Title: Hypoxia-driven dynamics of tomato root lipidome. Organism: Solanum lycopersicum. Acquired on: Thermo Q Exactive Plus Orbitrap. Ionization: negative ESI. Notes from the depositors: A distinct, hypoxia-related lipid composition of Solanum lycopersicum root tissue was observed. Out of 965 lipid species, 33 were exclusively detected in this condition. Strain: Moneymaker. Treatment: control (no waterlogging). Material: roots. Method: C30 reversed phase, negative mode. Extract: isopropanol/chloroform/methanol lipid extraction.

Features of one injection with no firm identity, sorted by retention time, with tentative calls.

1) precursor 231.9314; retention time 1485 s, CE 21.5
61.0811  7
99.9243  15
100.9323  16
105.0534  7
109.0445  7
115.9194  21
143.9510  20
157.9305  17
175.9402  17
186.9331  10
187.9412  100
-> Reads as inorganic or metal-containing ion.

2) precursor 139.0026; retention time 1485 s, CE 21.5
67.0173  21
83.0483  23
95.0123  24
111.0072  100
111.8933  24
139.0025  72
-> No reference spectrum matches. No confident formula. Neutral losses: CO to 111.0072. The spectrum may be mixed.

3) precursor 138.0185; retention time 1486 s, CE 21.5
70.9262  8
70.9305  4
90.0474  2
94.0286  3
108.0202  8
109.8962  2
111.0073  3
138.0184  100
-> Reads as inorganic or metal-containing ion. This scan alone may not settle the call.
